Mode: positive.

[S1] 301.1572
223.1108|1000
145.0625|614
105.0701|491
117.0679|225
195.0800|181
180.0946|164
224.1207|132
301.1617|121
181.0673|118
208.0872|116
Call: Losses from the precursor: C6H6 to 223.1108. Small ions: 105.0701 C8H9+. RT = 7.5 min

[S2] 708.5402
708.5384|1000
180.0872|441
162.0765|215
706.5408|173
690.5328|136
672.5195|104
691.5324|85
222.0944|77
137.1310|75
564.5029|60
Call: [M+H]+ of C41H73NO8; best candidate, uncertain: Bacteriohopanetetrol carbapseudopentose ether, CC(CCC(O)C(O)C(O)COC1C(N)C(O)C(O)C1(O)CO)C1CCC2(C)C1CCC1(C)C2CCC2C3(C)CCCC(C)(C)C3CCC21C. Likely class: Prenol lipids. Estimated probability 0.60. RT = 7.5 min.
Peaks: 137.1310: C10H17+ | 162.0765: C6H12NO4+ | 180.0872: C6H14NO5+ | 672.5195: C41H70NO6+ (2 H2O lost) | 690.5328: C41H72NO7+ (H2O lost) | 708.5384: C41H74NO8+ (precursor)
Candidates for C41H73NO8 [M+H]+, with the chance of each: 0.60 Bacteriohopanetetrol carbapseudopentose ether, CC(CCC(O)C(O)C(O)COC1C(N)C(O)C(O)C1(O)CO)C1CCC2(C)C1CCC1(C)C2CCC2C3(C)CCCC(C)(C)C3CCC21C | 0.03 CC(CC(O)C(O)CC(O)COC1C(N)C(O)C(O)C1(O)CO)C1CCC2(C)C1CCC1(C)C2CCC2C3(C)CCCC(C)(C)C3CCC21C (in silico) | 0.37 none of these

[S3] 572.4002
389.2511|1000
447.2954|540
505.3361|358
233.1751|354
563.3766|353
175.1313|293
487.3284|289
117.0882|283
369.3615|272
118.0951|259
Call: Tentative composition C27H58NO11+. This spectrum alone may not be enough to confirm it. RT = 7.5 min

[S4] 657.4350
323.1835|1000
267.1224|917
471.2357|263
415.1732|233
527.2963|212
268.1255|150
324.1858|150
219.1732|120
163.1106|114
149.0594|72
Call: [M+H]+ of C39H60O8; best candidate, uncertain: CC(C)(C)c1cc(CCC(=O)OCC(CO)(CO)COC(=O)CCc2cc(C(C)(C)C)c(O)c(C(C)(C)C)c2)cc(C(C)(C)C)c1O. Likely class: Benzene and substituted derivatives. Estimated probability 0.64. RT = 7.5 min.
Peaks: 149.0594: C9H9O2+ | 163.1106: C11H15O+ | 219.1732: C15H23O+ | 267.1224: C14H19O5+ | 323.1835: C18H27O5+ | 415.1732: C23H27O7+ | 471.2357: C27H35O7+ (C12H26O lost) | 527.2963: C31H43O7+ (C8H18O lost)
Candidates for C39H60O8 [M+H]+, with the chance of each: 0.64 CC(C)(C)c1cc(CCC(=O)OCC(CO)(CO)COC(=O)CCc2cc(C(C)(C)C)c(O)c(C(C)(C)C)c2)cc(C(C)(C)C)c1O | 0.07 CC(C)(C)c1cc(CCC(=O)OCC(C)(COC(=O)CCc2cc(C(C)(C)C)c(O)c(C(C)(C)C)c2)C(O)O)cc(C(C)(C)C)c1O | 0.29 none of these

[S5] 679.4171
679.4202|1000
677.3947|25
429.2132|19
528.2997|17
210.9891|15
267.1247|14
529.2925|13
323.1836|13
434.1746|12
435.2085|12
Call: Ion formula C39H60NaO8+; adduct and structure open. This ion alone may not settle the call. RT = 7.5 min

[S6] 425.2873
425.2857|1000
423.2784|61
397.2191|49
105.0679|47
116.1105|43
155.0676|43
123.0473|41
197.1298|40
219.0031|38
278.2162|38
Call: Tentative composition C22H42NaO6+. This ion alone may not settle the call. RT = 7.5 min

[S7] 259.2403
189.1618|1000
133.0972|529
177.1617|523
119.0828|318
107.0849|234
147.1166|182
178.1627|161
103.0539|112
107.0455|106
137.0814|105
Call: Ion formula C19H31+; adduct and structure open. This scan alone may not settle the call. Some main peaks are unassigned, so the spectrum may be mixed. RT = 7.5 min

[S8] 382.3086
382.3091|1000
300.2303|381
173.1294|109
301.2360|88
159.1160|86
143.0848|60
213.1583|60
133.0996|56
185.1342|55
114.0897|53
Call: Likely formula C26H39NO ([M+H]+, ion C26H40NO+). This scan alone may not settle the call. Estimated probability 0.71. RT = 7.6 min.
Peaks: 133.0996: C10H13+ | 143.0848: C11H11+ | 159.1160: C12H15+ | 300.2303: C20H30NO+ (C6H10 lost) | 382.3091: C26H40NO+ (precursor)
Candidates for C26H39NO [M+H]+, with the chance of each: 0.10 N-naphthalen-1-ylhexadecanamide, CCCCCCCCCCCCCCCC(=O)Nc1cccc2ccccc12 | 0.08 N-naphthalen-2-ylhexadecanamide, CCCCCCCCCCCCCCCC(=O)Nc1ccc2ccccc2c1 | 0.82 none of these

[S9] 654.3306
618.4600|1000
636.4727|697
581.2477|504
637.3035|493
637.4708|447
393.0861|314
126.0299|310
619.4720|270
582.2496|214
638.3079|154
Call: Tentative composition C33H54NO8P2+. This spectrum alone may not be enough to confirm it. Some main peaks are unassigned, so the spectrum may be mixed. RT = 7.6 min

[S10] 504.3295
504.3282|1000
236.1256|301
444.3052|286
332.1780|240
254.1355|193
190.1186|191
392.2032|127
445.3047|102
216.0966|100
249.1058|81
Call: Tentative composition C27H47NNaO6+. Estimated probability 0.61. RT = 7.6 min.
Peaks: 190.1186: C10H17NNaO+ | 254.1355: C11H21NNaO4+ | 392.2032: C19H31NNaO6+ (C8H16 lost) | 444.3052: C25H43NNaO4+ (C2H4O2 lost) | 504.3282: C27H47NNaO6+ (precursor)

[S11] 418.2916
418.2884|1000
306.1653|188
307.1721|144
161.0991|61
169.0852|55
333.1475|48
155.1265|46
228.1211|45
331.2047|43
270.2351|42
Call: Tentative composition C23H41NNaO4+. This ion alone may not settle the call. Estimated probability 0.77. RT = 7.6 min.
Peaks: 169.0852: C9H13O3+ | 306.1653: C15H25NNaO4+ (C8H16 lost) | 418.2884: C23H41NNaO4+ (precursor)

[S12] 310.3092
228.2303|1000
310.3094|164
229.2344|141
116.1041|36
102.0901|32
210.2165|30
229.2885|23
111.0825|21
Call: Likely formula C20H39NO ([M+H]+, ion C20H40NO+). This scan alone may not settle the call. Estimated probability 0.86. RT = 7.8 min.
Peaks: 228.2303: C14H30NO+ (C6H10 lost) | 310.3094: C20H40NO+ (precursor)
Candidates for C20H39NO [M+H]+, with the chance of each: 0.42 N-cyclohexyltetradecanamide, CCCCCCCCCCCCCC(=O)NC1CCCCC1 | 0.58 none of these

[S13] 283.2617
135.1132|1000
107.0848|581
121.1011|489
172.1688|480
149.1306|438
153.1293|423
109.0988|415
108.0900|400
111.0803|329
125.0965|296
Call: Ion formula C18H35O2+; adduct and structure open. Some main peaks are unassigned, so the spectrum may be mixed. RT = 7.8 min

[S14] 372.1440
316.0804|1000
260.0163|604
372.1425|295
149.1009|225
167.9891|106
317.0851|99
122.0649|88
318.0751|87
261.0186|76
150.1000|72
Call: Likely formula C21H25NOS2 ([M+H]+, ion C21H26NOS2+). Likely class: Benzothiazoles. This scan alone may not settle the call. Estimated probability 0.89. RT = 7.8 min.
Peaks: 316.0804: C17H18NOS2+ (C4H8 lost) | 372.1425: C21H26NOS2+ (precursor)
Candidates for C21H25NOS2 [M+H]+, with the chance of each: 0.08 CC(C)(C)c1cc(Sc2nc3ccccc3s2)cc(C(C)(C)C)c1O (in silico) | 0.04 CC(C)(C)c1cc(Sc2nc3ccccc3s2)c(O)c(C(C)(C)C)c1 (in silico) | 0.88 none of these

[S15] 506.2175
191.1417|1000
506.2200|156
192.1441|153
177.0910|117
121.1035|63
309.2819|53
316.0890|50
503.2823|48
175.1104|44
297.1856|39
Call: Tentative composition C30H36NO2S2+. Estimated probability 0.58. RT = 7.9 min.
Peaks: 175.1104: C12H15O+ | 177.0910: C11H13O2+ | 191.1417: C13H19O+ | 506.2200: C30H36NO2S2+ (precursor)

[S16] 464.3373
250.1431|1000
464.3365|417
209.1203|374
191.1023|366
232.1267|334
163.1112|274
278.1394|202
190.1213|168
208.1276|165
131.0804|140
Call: Tentative composition C27H46NO5+. Estimated probability 0.75. RT = 8.0 min.
Peaks: 163.1112: C11H15O+ | 190.1213: C12H16NO+ | 250.1431: C14H20NO3+ | 278.1394: C15H20NO4+ (C12H26O lost) | 464.3365: C27H46NO5+ (precursor)

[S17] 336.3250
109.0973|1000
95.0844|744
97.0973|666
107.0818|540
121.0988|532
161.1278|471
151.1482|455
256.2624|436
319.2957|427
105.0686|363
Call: Tentative composition C22H42NO+. This scan alone may not settle the call. Some main peaks are unassigned, so the spectrum may be mixed. RT = 8.0 min

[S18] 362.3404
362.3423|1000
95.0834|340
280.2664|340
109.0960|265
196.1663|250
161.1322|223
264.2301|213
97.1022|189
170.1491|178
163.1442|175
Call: Tentative composition C24H44NO+. Some main peaks are unassigned, so the spectrum may be mixed. RT = 8.0 min

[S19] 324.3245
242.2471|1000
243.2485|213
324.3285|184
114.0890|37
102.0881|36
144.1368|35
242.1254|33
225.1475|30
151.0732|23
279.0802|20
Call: Likely formula C21H41NO ([M+H]+, ion C21H42NO+). This scan alone may not settle the call. Estimated probability 0.89. RT = 8.0 min.
Peaks: 242.2471: C15H32NO+ (C6H10 lost) | 324.3285: C21H42NO+ (precursor)

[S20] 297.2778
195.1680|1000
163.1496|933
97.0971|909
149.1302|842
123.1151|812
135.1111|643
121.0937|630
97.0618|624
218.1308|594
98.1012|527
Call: Tentative composition C19H37O2+. Some main peaks are unassigned, so the spectrum may be mixed. RT = 8.2 min

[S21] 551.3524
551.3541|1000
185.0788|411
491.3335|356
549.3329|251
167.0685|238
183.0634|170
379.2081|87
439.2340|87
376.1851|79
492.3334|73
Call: Likely formula C29H52O8 ([M+Na]+, ion C29H52NaO8+). Estimated probability 0.81. RT = 8.2 min.
Peaks: 185.0788: C7H14NaO4+ | 379.2081: C19H32NaO6+ (C10H20O2 lost) | 491.3335: C27H48NaO6+ (C2H4O2 lost) | 551.3541: C29H52NaO8+ (precursor)

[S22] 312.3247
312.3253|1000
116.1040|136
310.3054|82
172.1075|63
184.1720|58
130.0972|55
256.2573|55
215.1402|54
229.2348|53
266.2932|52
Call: Tentative composition C20H42NO+. This scan alone may not settle the call. RT = 8.2 min

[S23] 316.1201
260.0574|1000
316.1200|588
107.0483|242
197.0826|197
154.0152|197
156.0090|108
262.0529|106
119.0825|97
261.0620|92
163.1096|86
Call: Likely Bumetrizole, Cc1cc(-n2nc3ccc(Cl)cc3n2)c(O)c(C(C)(C)C)c1 (C17H18ClN3O, [M+H]+). Likely class: Azoles. Estimated probability 0.85. RT = 8.2 min.
Peaks: 107.0483: C7H7O+ | 154.0152: C6H5ClN3+ (*n1nc2ccc(Cl)cc2n1) | 197.0826: C10H14ClN2+ (C7H5NO lost) | 260.0574: C13H11ClN3O+ (*c1cc(C)cc(-n2nc3ccc(Cl)cc3n2)c1O) | 316.1200: C17H19ClN3O+ (precursor)
Candidates for C17H18ClN3O [M+H]+, with the chance of each: 0.85 Bumetrizole, Cc1cc(-n2nc3ccc(Cl)cc3n2)c(O)c(C(C)(C)C)c1 | 0.15 none of these

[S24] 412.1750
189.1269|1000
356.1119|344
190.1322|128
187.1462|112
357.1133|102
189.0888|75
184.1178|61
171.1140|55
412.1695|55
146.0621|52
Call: Likely metal adduct ion. Estimated probability 0.54. RT = 8.2 min

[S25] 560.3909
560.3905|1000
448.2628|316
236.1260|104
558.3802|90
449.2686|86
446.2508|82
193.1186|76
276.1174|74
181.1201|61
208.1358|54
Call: Likely formula C31H55NO6 ([M+Na]+, ion C31H55NNaO6+). This scan alone may not settle the call. Estimated probability 0.78. RT = 8.3 min.
Peaks: 181.1201: C9H18NaO2+ | 193.1186: C10H18NaO2+ | 446.2508: C23H37NNaO6+ (C8H18 lost) | 448.2628: C23H39NNaO6+ (C8H16 lost) | 560.3905: C31H55NNaO6+ (precursor)

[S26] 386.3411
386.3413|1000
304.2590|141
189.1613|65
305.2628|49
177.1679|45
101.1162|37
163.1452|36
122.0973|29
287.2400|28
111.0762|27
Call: Ion formula C26H44NO+; adduct and structure open. This scan alone may not settle the call. RT = 8.3 min

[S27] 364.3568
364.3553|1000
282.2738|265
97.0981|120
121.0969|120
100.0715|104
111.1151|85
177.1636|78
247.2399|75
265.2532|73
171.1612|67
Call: Tentative composition C24H46NO+. This scan alone may not settle the call. RT = 8.4 min

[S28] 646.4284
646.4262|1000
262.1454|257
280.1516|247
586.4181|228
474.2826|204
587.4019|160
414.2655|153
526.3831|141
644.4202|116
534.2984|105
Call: Likely formula C35H61NO8 ([M+Na]+, ion C35H61NNaO8+). This scan alone may not settle the call. Estimated probability 0.70. RT = 8.4 min.
Peaks: 262.1454: C15H20NO3+ | 474.2826: C25H41NNaO6+ (C10H20O2 lost) | 526.3831: C31H53NNaO4+ (C4H8O4 lost) | 534.2984: C27H45NNaO8+ (C8H16 lost)

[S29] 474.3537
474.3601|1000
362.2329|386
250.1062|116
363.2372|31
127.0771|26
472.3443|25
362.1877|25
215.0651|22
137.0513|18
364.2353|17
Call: Tentative composition C29H48NO4+. This scan alone may not settle the call. Estimated probability 0.82. RT = 8.4 min.
Peaks: 250.1062: C13H16NO4+ | 362.2329: C21H32NO4+ (C8H16 lost) | 474.3601: C29H48NO4+ (precursor)

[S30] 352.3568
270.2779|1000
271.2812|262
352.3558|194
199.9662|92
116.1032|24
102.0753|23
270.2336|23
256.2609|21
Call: [M+H]+ of C23H45NO; a weak lead is amylamine-C18:1, CCCCCCCCC=CCCCCCCCC(=O)NCCCCC or something close to it. This scan alone may not settle the call. Estimated probability 0.69. RT = 8.5 min.
Peaks: 270.2779: C17H36NO+ (C6H10 lost) | 352.3558: C23H46NO+ (precursor)
Candidates for C23H45NO [M+H]+, with the chance of each: 0.15 amylamine-C18:1, CCCCCCCCC=CCCCCCCCC(=O)NCCCCC | 0.85 none of these

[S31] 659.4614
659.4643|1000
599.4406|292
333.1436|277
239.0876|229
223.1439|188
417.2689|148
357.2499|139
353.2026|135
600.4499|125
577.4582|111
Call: Tentative composition C36H64N2NaO7+. This spectrum alone may not be enough to confirm it. Estimated probability 0.64. RT = 8.6 min

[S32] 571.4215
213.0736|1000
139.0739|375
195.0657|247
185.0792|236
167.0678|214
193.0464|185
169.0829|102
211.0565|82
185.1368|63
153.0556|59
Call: Tentative composition C32H59O8+. This ion alone may not settle the call. Estimated probability 0.65. RT = 8.7 min.
Peaks: 139.0739: C8H11O2+ | 153.0556: C8H9O3+ | 185.0792: C9H13O4+ | 195.0657: C10H11O4+ | 213.0736: C10H13O5+

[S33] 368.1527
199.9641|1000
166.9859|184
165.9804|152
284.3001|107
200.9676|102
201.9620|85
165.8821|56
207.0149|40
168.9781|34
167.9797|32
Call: Tentative composition C19H30NS3+. RT = 8.7 min

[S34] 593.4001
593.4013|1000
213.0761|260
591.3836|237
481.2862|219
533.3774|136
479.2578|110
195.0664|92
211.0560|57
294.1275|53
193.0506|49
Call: Likely formula C32H58O8 ([M+Na]+, ion C32H58NaO8+). This scan alone may not settle the call. Estimated probability 0.70. RT = 8.7 min.
Peaks: 193.0506: C10H9O4+ | 195.0664: C10H11O4+ | 211.0560: C8H12NaO5+ | 213.0761: C10H13O5+ | 479.2578: C24H40NaO8+ (C8H18 lost) | 533.3774: C30H54NaO6+ (C2H4O2 lost) | 593.4013: C32H58NaO8+ (precursor)
Candidates for C32H58O8 [M+Na]+, with the chance of each: 0.24 tris(2-ethylhexyl) 2-acetyloxypropane-1,2,3-tricarboxylate, CCCCC(CC)COC(=O)CC(CC(=O)OCC(CC)CCCC)(OC(C)=O)C(=O)OCC(CC)CCCC | 0.76 none of these

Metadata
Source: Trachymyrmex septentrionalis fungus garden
Acquired on: maXis
This injection: method: C18 UHPLC, maXis Q-TOF ESI; extract: DCM:MeOH 2:1; material: fungus garden
Project: 20180213 NSF FGA metadata MassIVE
